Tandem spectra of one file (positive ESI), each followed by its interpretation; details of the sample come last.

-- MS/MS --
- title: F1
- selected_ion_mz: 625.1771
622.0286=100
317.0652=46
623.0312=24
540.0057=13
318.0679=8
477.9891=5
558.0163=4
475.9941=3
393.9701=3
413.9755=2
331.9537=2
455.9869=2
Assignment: Composition C28H33O16+; not identified further. Some main peaks are unassigned, so the spectrum may be mixed. Retention 4.0 min.

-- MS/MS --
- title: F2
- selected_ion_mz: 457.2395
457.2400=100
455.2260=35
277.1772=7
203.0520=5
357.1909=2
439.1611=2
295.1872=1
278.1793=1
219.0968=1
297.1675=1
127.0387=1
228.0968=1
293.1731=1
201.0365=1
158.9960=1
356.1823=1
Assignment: Ion C21H38NaO9+, likely [M+Na]+ of C21H38O9; structure open. Retention 3.7 min.

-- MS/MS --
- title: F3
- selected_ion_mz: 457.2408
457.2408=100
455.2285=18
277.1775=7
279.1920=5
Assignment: Composition C21H38NaO9+; not identified further. This scan alone may not settle the call. Retention 3.7 min.

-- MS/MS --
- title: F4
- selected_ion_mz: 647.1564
647.1591=100 <precursor>
331.0997=26
338.0359=6
332.1022=6
339.0464=4 <C16H12NaO7+>
501.0977=3 <C22H22NaO12+ (loss of C6H10O4)>
317.0622=2 <C14H14NaO7+>
Assignment: Likely isorhamnetin-3-O-rutinoside, COc1cc(-c2oc3cc(O)cc(O)c3c(=O)c2OC2OC(COC3OC(C)C(O)C(O)C3O)C(O)C(O)C2O)ccc1O or a close isomer (C28H32O16, [M+Na]+). Likely class: Flavonoids. Retention 4.0 min.

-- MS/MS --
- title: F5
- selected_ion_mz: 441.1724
441.1743=100 <precursor>
397.1836=75 <C18H30NaO8+ (loss of CO2)>
155.1429=50 <C10H19O+>
439.2281=21
355.1765=17 <C18H27O7+ (loss of CH3NaO3)>
289.0516=14 <C9H14NaO9+ (loss of C10H16O)>
398.1901=11
145.0479=8 <C4H10NaO4+>
203.0544=8 <C8H11O6+>
193.1185=8 <C10H18NaO2+>
156.1449=8
113.0953=6 <C7H13O+>
271.0434=6
337.1686=6
127.0377=5 <C6H7O3+>
287.0405=5 <C11H11O9+ (loss of C8H19NaO)>
Assignment: Ion formula probably C19H30NaO10+. Retention 4.1 min.

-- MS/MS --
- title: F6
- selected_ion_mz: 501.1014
501.1002=100 <precursor>
338.0396=51 <C16H11NaO7+•>
339.0457=38 <C16H12NaO7+ (loss of C6H10O5)>
185.0412=8 <C6H10NaO5+>
391.0319=8
499.2133=8
340.0504=8
137.0607=7
235.1703=7
127.0397=6 <C6H7O3+>
409.0546=5
317.0659=5 <C16H13O7+ (loss of C6H9NaO5)>
95.0491=4 <C6H7O+>
409.0341=4 <C15H14NaO12+ (loss of C7H8)>
97.0278=4 <C5H5O2+>
149.0980=4
393.0411=3 <C15H14NaO11+ (loss of C7H8O)>
127.1077=3
Assignment: Likely Isorhamnetin-3-O-glucoside, COc1cc(-c2oc3cc(O)cc(O)c3c(=O)c2OC2OC(CO)C(O)C(O)C2O)ccc1O or a close isomer (C22H22O12, [M+Na]+). Retention 4.1 min.
Structure candidates for C22H22O12 [M+Na]+, most likely first: Rhamnetin 3-galactoside, COc1cc(O)c2c(=O)c(OC3OC(CO)C(O)C(O)C3O)c(-c3ccc(O)c(O)c3)oc2c1 (0.22) | Isorhamnetin-3-O-glucoside, COc1cc(-c2oc3cc(O)cc(O)c3c(=O)c2OC2OC(CO)C(O)C(O)C2O)ccc1O (0.20) | something else (0.58)

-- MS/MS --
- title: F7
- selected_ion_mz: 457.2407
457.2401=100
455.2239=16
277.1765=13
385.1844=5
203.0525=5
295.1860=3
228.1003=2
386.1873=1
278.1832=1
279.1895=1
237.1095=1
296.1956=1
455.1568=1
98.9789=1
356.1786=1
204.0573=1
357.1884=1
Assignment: Ion C21H38NaO9+, likely [M+Na]+ of C21H38O9; structure open. Retention 3.9 min.

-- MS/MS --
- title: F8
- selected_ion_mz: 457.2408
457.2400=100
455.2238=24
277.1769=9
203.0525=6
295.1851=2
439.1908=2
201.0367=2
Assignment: Ion C21H38NaO9+, likely [M+Na]+ of C21H38O9; structure open. Retention 3.8 min.

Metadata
Source given for the study: food metagenome
Instrument: maXis
Sample metadata: material: asian pear, vons; method: dilution 1x
Study: GFOP - subsets - Qemistree
MassIVE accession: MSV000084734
